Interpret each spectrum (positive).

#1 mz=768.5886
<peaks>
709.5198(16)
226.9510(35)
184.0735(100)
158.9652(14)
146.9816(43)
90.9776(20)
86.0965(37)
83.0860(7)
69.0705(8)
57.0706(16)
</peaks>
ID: Likely the lipid PC O-36:4 (C44H82NO7P, [M+H]+). Retention 7.3 min.
Fragment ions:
  57.0706: C4H9+
  69.0705: C5H9+
  83.0860: C6H11+
  86.0965: C5H12N+
  184.0735: C5H15NO4P+
  709.5198: C41H74O7P+

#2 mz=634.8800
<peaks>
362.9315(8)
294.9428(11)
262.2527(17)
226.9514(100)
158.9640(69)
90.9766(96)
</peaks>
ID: Reads as inorganic or metal-containing ion. Retention 7.6 min.

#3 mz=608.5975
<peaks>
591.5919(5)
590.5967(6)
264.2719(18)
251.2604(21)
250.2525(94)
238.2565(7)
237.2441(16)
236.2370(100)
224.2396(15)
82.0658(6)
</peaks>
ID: Tentatively the lipid Cer 39:1;O2 (C39H77NO3, [M+H]+). Retention 7.6 min.
Fragment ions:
  82.0658: C5H8N+
  236.2370: C16H30N+
  250.2525: C17H32N+

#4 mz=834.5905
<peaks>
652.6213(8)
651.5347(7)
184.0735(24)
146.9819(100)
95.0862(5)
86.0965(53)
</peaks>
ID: Best ion formula, uncertain: C46H86NNaO8P+. Class: Glycerophospholipids. Retention 7.5 min.
Fragment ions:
  86.0965: C5H12N+
  95.0862: C7H11+
  146.9819: C2H5NaO4P+
  652.6213: C41H82NO4+

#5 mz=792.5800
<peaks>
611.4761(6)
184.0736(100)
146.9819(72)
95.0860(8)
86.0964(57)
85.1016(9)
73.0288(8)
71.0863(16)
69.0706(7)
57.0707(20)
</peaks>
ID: By mass alone: 95.0860 C7H11+, 86.0964 C5H12N+, 85.1016 C6H13+, 73.0288 C3H5O2+, 71.0863 C5H11+, 69.0706 C5H9+, 57.0707 C4H9+. Retention 7.6 min.

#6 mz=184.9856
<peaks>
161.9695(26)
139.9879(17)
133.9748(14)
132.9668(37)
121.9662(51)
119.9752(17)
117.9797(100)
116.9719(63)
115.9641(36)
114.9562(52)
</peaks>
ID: Reads as inorganic or metal-containing ion. Retention 7.3 min.

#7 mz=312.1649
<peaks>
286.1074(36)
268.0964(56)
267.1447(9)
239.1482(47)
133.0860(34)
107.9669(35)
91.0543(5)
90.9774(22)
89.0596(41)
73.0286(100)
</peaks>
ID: Likely formula C12H22O8 ([M+NH4]+, ion C12H26NO8+). Retention 7.3 min.
Structure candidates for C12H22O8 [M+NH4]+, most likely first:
  O=COCCOCCOCCOCCOCCOC=O (in silico) 0.16
  O=C(O)CCOCCOCCOCCOCCC(=O)O 0.05
  not listed 0.79
Fragment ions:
  73.0286: C3H5O2+
  89.0596: C4H9O2+
  91.0543: C7H7+
  133.0860: C6H13O3+
  239.1482: C10H23O6+
  267.1447: C11H23O7+

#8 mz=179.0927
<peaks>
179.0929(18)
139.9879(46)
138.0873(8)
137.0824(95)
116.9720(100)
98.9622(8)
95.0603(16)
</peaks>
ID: Composition C8H11N4O+; not identified further. A better scan would help confirm this. Retention 7.5 min.

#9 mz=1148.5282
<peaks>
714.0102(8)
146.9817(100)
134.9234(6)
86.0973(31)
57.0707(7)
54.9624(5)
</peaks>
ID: By mass alone: 86.0973 C5H12N+, 57.0707 C4H9+. Possible markers: 86.0973 (leucine or isoleucine immonium). Retention 7.3 min.

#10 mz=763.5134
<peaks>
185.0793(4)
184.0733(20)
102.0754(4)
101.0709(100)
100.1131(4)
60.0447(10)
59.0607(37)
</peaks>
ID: By mass alone: 101.0709 C4H9N2O+, 60.0447 C2H6NO+, 59.0607 C2H7N2+. Retention 7.3 min.

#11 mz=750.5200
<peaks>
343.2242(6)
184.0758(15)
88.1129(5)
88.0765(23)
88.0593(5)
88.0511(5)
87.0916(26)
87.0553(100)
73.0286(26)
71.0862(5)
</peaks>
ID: Best ion formula, uncertain: C41H78KNO6P+. Another ion of the same compound would help confirm this. Some main peaks are unassigned, so the spectrum may be mixed. Retention 7.2 min.

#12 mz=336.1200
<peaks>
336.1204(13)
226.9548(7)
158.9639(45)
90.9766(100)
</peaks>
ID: Best ion formula, uncertain: C18H19NNaO4+. Another ion of the same compound would help confirm this. Some main peaks are unassigned, so the spectrum may be mixed. Retention 7.4 min.

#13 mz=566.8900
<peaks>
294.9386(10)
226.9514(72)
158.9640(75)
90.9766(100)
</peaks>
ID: Reads as inorganic or metal-containing ion. Retention 7.5 min.

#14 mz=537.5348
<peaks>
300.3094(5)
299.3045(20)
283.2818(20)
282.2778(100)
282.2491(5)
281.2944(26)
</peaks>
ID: [M+H]+ of C34H68N2O2; a weak lead is N-[2-(hexadecanoylamino)ethyl]hexadecanamide, CCCCCCCCCCCCCCCC(=O)NCCNC(=O)CCCCCCCCCCCCCCC or something close to it. Class: Fatty Acyls. Retention 7.6 min.
Structure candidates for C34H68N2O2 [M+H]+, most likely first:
  N-[2-(hexadecanoylamino)ethyl]hexadecanamide, CCCCCCCCCCCCCCCC(=O)NCCNC(=O)CCCCCCCCCCCCCCC 0.68
  not listed 0.32
Fragment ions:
  281.2944: C18H37N2+
  282.2778: C18H36NO+
  299.3045: C18H39N2O+

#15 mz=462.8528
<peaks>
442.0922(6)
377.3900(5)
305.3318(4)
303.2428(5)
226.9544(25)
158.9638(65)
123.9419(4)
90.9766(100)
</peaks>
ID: Reads as salt cluster ion (C4H8O10Cl2Na6K+). Retention 7.6 min.

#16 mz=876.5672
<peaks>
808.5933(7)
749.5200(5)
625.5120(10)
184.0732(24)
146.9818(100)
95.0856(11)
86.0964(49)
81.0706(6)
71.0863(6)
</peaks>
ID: By mass alone: 95.0856 C7H11+, 86.0964 C5H12N+, 81.0706 C6H9+, 71.0863 C5H11+. Retention 7.4 min.

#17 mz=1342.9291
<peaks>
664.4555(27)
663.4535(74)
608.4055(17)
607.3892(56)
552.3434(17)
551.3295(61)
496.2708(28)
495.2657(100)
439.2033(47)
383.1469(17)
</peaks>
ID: Composition C84H130NO8P2+; not identified further. Another ion of the same compound would help confirm this. Some main peaks are unassigned, so the spectrum may be mixed. Retention 7.3 min.

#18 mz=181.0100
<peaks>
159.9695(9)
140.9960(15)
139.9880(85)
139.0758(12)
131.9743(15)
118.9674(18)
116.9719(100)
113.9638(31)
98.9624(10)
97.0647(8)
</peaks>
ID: Reads as inorganic or metal-containing ion. A better scan would help confirm this. Retention 7.6 min.

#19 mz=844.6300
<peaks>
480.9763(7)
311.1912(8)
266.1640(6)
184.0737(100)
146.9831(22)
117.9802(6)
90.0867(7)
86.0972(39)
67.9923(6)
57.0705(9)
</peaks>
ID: By mass alone: 86.0972 C5H12N+, 57.0705 C4H9+. Retention 7.6 min.

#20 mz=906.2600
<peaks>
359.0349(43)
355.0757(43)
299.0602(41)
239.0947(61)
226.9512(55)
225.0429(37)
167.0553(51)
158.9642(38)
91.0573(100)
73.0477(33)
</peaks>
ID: Reads as siloxane background ion. Retention 7.5 min.

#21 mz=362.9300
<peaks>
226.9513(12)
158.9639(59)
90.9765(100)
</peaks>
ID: Reads as salt cluster ion (C2H9O10SNa6+). Retention 7.3 min.

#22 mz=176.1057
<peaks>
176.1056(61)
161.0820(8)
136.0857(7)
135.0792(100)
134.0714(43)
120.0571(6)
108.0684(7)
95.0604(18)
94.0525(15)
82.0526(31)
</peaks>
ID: Best ion formula, uncertain: C11H14NO+. A better scan would help confirm this. Retention 7.5 min.

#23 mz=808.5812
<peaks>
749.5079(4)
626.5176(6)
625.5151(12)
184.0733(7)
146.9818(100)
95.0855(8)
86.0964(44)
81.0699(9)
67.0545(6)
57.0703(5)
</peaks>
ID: Likely formula C44H84NO8P ([M+Na]+, ion C44H84NNaO8P+). Class: Glycerophospholipids. Retention 7.3 min.
Fragment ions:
  57.0703: C4H9+
  67.0545: C5H7+
  81.0699: C6H9+
  86.0964: C5H12N+
  95.0855: C7H11+
  146.9818: C2H5NaO4P+
  749.5079: C41H75NaO8P+

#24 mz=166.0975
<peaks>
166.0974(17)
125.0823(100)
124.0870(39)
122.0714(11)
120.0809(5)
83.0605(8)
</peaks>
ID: Likely formula C8H11N3O ([M+H]+, ion C8H12N3O+). Retention 7.5 min.

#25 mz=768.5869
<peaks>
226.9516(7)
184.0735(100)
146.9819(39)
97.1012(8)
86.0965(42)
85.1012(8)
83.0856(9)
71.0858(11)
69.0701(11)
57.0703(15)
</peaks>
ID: Best ion formula, uncertain: C42H84NNaO7P+. Class: Glycerophospholipids. Retention 7.7 min.
Fragment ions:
  57.0703: C4H9+
  69.0701: C5H9+
  71.0858: C5H11+
  83.0856: C6H11+
  85.1012: C6H13+
  86.0965: C5H12N+
  97.1012: C7H13+
  146.9819: C2H5NaO4P+

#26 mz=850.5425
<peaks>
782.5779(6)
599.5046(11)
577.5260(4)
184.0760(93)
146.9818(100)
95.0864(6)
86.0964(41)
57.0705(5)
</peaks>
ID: By mass alone: 95.0864 C7H11+, 86.0964 C5H12N+. Retention 7.6 min.

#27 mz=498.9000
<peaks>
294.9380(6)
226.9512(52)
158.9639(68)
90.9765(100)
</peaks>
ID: Reads as salt cluster ion (C7H3O10F6Na6+). Retention 7.5 min.

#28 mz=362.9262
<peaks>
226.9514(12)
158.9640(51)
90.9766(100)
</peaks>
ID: Reads as inorganic or metal-containing ion. Retention 7.7 min.

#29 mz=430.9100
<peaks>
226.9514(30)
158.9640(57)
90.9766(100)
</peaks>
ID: Reads as inorganic or metal-containing ion. Retention 7.5 min.

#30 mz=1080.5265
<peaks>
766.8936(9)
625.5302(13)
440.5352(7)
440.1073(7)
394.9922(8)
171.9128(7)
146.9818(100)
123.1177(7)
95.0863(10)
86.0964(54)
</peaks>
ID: By mass alone: 123.1177 C9H15+, 95.0863 C7H11+, 86.0964 C5H12N+. Possible markers: 86.0964 (leucine or isoleucine immonium). Retention 7.5 min.

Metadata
Species: Homo sapiens
Acquired on: Q Exactive
Preparation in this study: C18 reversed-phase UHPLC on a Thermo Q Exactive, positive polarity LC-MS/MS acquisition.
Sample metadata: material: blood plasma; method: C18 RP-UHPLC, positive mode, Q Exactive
Data set: ONR HumanStudy
Tags: Sleep
MassIVE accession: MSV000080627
